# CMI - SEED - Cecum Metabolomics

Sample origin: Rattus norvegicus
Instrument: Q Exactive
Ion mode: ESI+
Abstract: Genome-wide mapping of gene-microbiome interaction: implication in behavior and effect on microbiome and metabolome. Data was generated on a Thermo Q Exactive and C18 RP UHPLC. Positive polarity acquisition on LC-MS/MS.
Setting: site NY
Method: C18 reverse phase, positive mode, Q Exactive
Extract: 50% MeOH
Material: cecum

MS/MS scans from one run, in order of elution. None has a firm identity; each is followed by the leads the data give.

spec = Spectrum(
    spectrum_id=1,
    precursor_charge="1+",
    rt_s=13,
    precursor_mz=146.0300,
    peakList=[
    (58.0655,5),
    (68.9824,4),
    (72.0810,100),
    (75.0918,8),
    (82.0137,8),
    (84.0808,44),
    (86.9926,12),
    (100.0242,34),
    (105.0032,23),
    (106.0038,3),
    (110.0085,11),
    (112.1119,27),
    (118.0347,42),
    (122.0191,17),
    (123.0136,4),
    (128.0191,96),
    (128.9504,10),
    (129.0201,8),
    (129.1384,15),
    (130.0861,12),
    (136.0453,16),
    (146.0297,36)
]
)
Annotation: Likely magnesium adduct ion: MgC3H8NO4+. Confidence 0.55.

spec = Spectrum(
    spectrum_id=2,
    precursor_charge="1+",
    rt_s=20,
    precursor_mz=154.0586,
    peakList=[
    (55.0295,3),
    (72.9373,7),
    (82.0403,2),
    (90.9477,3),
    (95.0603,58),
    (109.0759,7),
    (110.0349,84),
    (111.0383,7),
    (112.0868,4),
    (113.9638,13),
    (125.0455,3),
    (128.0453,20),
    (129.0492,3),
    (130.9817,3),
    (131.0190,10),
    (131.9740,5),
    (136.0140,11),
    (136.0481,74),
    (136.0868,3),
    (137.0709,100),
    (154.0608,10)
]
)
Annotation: Ion C6H8N3O2+, likely [M+H]+ of C6H7N3O2; structure open.

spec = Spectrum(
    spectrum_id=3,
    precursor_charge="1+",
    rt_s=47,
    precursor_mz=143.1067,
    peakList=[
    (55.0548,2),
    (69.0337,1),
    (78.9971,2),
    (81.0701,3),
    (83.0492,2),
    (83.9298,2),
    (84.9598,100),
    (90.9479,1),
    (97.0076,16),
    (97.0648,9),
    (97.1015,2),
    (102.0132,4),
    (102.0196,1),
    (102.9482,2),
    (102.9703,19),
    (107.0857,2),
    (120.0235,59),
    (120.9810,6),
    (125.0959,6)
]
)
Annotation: Composition C8H15O2+; not identified further. This scan alone may not settle the call. Some main peaks are unassigned, so the spectrum may be mixed.

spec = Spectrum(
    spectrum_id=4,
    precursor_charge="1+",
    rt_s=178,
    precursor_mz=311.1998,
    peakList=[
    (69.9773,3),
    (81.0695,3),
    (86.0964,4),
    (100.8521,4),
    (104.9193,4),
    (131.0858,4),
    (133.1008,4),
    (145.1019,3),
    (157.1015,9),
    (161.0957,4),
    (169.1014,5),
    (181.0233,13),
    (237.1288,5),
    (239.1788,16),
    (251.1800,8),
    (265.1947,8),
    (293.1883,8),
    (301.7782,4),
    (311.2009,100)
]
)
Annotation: Mass differences fit H2O to 293.1883, CH2O2 to 265.1947. Fragments with one fitting formula: 169.1014 C13H13+, 161.0957 C11H13O+, 157.1015 C12H13+, 133.1008 C10H13+, 131.0858 C10H11+, 86.0964 C5H12N+, 81.0695 C6H9+. Often a marker: 86.0964 (leucine or isoleucine immonium); isomers are possible.

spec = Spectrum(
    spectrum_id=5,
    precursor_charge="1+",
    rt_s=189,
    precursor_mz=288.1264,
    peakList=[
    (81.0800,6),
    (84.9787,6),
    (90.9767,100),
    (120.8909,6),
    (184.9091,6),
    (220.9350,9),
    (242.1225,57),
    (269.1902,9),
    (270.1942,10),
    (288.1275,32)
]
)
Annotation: Tentative composition C13H22NO4S+. This scan alone may not settle the call.

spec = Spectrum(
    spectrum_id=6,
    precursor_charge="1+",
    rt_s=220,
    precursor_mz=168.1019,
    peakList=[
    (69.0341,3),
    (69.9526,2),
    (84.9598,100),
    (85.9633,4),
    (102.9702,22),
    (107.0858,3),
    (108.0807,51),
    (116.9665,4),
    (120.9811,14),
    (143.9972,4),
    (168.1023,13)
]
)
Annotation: Tentative composition C9H14NO2+. Some main peaks are unassigned, so the spectrum may be mixed.

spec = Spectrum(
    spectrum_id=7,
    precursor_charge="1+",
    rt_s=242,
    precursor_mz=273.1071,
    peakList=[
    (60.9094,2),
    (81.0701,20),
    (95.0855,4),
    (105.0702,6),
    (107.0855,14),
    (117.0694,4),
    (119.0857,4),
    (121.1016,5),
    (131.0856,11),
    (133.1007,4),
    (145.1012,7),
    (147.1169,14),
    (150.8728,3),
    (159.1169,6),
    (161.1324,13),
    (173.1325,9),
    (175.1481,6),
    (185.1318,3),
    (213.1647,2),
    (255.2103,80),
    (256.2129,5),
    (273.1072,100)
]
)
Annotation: Fragments with one fitting formula: 173.1325 C13H17+, 159.1169 C12H15+, 147.1169 C11H15+, 145.1012 C11H13+, 131.0856 C10H11+, 121.1016 C9H13+, 119.0857 C9H11+, 107.0855 C8H11+, 105.0702 C8H9+, 81.0701 C6H9+.

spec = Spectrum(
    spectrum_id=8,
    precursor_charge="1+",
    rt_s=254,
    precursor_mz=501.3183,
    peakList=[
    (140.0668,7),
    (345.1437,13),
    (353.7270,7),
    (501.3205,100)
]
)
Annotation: Tentative composition C28H46NaO6+. This scan alone may not settle the call.

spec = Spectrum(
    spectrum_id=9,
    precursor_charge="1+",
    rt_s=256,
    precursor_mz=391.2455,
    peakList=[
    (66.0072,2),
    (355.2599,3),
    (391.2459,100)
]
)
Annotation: Tentative composition C21H36NaO5+. This ion alone may not settle the call.

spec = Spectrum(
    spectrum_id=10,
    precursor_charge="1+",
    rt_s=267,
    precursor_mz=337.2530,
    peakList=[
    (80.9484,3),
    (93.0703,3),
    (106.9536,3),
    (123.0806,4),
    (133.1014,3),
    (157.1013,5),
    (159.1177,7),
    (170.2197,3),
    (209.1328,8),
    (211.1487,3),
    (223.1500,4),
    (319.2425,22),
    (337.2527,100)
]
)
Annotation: Tentative composition C24H33O+. Confidence 0.79.
Peak formulas, by exact mass: 337.2527 C24H33O+ precursor | 319.2425 C24H31+ (loss of H2O) | 211.1487 C16H19+ | 209.1328 C16H17+ | 159.1177 C12H15+ | 157.1013 C12H13+ | 133.1014 C10H13+ | 123.0806 C8H11O+ | 93.0703 C7H9+

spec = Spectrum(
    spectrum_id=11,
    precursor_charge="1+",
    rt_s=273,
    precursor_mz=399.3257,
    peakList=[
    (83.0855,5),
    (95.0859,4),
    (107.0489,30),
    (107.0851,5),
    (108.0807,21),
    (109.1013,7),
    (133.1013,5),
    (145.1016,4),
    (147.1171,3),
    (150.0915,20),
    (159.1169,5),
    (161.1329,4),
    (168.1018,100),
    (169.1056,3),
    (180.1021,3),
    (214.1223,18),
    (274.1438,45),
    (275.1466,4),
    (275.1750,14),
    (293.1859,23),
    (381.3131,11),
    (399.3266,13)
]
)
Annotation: Composition C27H43O2+; not identified further. This scan alone may not settle the call. Some main peaks are unassigned, so the spectrum may be mixed.

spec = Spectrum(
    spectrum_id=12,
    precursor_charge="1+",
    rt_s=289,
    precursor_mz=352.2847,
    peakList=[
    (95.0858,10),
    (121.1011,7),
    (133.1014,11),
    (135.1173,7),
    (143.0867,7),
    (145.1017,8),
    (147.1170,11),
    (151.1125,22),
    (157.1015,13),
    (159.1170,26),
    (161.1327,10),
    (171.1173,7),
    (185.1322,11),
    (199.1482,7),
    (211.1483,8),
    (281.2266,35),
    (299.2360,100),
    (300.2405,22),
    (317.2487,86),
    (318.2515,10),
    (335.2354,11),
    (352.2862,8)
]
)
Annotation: Ion C21H38NO3+, likely [M+NH4]+ of C21H34O3; structure open. Confidence 0.90.
Peak formulas, by exact mass: 352.2862 C21H38NO3+ precursor | 299.2360 C21H31O+ (loss of 2 H2O + NH3) | 281.2266 C21H29+ (loss of H9NO3) | 185.1322 C14H17+ | 171.1173 C13H15+ | 161.1327 C12H17+ | 159.1170 C12H15+ | 157.1015 C12H13+ | 151.1125 C10H15O+ | 147.1170 C11H15+ | 145.1017 C11H13+ | 135.1173 C10H15+ | 133.1014 C10H13+ | 121.1011 C9H13+ | 95.0858 C7H11+
Candidates for C21H34O3 [M+NH4]+, with the chance of each: 5alpha-pregnan-3alpha,11beta-diol-20-one, CC(=O)C1CCC2C3CCC4CC(O)CCC4(C)C3C(O)CC12C (14%) | CC(=O)C1CCC2C3CC(O)C4CC(O)CCC4(C)C3CCC12C (10%) | 3alpha,12alpha-Dihydroxy-5beta-pregnan-20-one, CC(=O)C1CCC2C3CCC4CC(O)CCC4(C)C3CC(O)C12C (4%) | CC(=O)C1(O)CCC2C3CCC4CC(O)CCC4(C)C3CCC21C (4%) | not listed (68%)

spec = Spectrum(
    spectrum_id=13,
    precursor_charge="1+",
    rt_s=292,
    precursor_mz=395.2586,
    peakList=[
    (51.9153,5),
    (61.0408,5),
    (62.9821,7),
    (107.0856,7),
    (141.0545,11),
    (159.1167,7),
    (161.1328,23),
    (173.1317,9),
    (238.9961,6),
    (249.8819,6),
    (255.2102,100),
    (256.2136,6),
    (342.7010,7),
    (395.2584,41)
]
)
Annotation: Formula candidates: C26H35O3+ 0.66. Under C26H35O3+: fragments: 255.2102 C19H27+, 173.1317 C13H17+, 161.1328 C12H17+, 159.1167 C12H15+, 141.0545 C7H9O3+, 107.0856 C8H11+.

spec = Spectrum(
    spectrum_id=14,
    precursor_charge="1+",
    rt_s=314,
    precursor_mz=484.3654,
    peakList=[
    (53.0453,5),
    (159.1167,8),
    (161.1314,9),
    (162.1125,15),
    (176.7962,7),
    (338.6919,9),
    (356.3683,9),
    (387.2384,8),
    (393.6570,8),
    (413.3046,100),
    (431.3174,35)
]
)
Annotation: [M+NH4]+ of C27H46O6; a weak lead is CC(CCCC(CO)C(=O)O)C1CCC2C3C(O)CC4CC(O)CCC4(C)C3CC(O)C12C or something close to it. Likely class: Steroids and steroid derivatives. Confidence 0.63.
Peak formulas, by exact mass: 413.3046 C27H41O3+ (loss of H9NO3) | 162.1125 C7H16NO3+ | 159.1167 C12H15+
Candidates for C27H46O6 [M+NH4]+, with the chance of each: CC(CCC(O)C(C)C(=O)O)C1CCC2C3C(O)CC4CC(O)CCC4(C)C3CC(O)C12C (20%) | CC(CCCC(CO)C(=O)O)C1CCC2C3C(O)CC4CC(O)CCC4(C)C3CC(O)C12C (12%) | CC(CCCC(C)C1CCC2C3C(O)C(O)C4CC(O)CCC4(C)C3CC(O)C12C)C(=O)O (7%) | CC(CC(O)CC(C)C1CCC2C3C(O)CC4CC(O)CCC4(C)C3CC(O)C12C)C(=O)O (4%) | CC(CCCC(C)C1CCC2C3C(O)CC4CC(O)C(O)CC4(C)C3CC(O)C12C)C(=O)O (4%) | not listed (53%)

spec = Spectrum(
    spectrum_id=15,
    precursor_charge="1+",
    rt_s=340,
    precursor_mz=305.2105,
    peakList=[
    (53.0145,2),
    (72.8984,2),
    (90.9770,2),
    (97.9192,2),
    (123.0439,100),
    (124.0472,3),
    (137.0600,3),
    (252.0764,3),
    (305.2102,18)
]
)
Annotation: Tentative composition C19H29O3+. This ion alone may not settle the call. Confidence 0.80.
Peak formulas, by exact mass: 305.2102 C19H29O3+ precursor | 123.0439 C7H7O2+

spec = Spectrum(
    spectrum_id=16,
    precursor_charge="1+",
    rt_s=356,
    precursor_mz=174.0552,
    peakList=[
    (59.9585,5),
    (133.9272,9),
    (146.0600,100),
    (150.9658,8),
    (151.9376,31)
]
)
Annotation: Ion C10H8NO2+, likely [M+H]+ of C10H7NO2; structure open. Confidence 0.80.
Peak formulas, by exact mass: 146.0600 C9H8NO+ (loss of CO)
Candidates for C10H7NO2 [M+H]+, with the chance of each: 2-quinolinecarboxylic acid, O=C(O)c1ccc2ccccc2n1 (10%) | not listed (90%)

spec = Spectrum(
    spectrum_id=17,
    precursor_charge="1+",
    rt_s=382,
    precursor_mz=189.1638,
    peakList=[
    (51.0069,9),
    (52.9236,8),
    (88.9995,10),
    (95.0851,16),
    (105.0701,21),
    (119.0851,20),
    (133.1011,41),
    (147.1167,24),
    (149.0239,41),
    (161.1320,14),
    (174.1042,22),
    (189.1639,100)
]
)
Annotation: Composition C14H21+; not identified further. Confidence 1.00.
Peak formulas, by exact mass: 189.1639 C14H21+ precursor | 161.1320 C12H17+ (loss of C2H4) | 147.1167 C11H15+ (loss of C3H6) | 133.1011 C10H13+ (loss of C4H8) | 119.0851 C9H11+ (loss of C5H10) | 105.0701 C8H9+ (loss of C6H12) | 95.0851 C7H11+ (loss of C7H10)
Candidates for C14H22O [M+H-H2O]+, with the chance of each: C=C(C)C1CCC2(C)CCC(O)C=C2C1 (6%) | CC1=CC2(C=CC(C)O2)C(C(C)C)CC1 (3%) | 7,7-dimethyl-6-methylidenetricyclo[6.2.1.01,5]undecan-3-ol, C=C1C2CC(O)CC23CCC(C3)C1(C)C (3%) | not listed (88%)

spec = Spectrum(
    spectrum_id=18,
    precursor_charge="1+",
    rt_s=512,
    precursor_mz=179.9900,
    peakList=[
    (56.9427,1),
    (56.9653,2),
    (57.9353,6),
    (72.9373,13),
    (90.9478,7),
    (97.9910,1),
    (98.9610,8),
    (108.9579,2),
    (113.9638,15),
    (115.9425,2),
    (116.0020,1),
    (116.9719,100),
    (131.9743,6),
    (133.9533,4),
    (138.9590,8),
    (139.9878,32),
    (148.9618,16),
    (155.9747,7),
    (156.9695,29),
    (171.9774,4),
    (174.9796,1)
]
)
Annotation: Reads as inorganic or metal-containing ion. Confidence 0.80.

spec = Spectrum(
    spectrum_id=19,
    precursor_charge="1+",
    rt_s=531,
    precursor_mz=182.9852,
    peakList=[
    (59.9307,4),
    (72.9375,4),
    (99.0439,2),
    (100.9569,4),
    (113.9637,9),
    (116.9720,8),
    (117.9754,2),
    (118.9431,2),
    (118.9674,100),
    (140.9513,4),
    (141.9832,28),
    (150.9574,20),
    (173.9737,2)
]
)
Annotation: Reads as inorganic or metal-containing ion. Confidence 0.80.

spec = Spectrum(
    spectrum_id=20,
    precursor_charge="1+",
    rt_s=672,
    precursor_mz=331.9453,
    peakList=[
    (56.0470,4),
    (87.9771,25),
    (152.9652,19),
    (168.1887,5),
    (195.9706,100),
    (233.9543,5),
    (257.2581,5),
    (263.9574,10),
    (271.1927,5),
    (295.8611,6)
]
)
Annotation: Reads as inorganic or metal-containing ion. Confidence 0.80.

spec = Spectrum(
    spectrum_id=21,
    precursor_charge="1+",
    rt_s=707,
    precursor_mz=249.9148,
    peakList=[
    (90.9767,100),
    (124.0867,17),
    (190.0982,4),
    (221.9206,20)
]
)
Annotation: Reads as inorganic or metal-containing ion. Confidence 0.80.

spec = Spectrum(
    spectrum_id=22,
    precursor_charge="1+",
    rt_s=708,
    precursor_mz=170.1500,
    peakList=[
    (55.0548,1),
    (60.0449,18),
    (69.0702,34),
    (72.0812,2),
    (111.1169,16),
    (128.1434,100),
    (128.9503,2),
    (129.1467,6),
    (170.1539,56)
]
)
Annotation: Unassigned.

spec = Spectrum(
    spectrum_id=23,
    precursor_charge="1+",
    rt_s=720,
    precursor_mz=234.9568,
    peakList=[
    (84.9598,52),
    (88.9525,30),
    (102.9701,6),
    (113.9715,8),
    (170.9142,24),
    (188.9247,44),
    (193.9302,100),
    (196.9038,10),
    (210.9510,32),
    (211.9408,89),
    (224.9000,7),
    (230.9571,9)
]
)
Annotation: Reads as inorganic or metal-containing ion. Confidence 0.80.
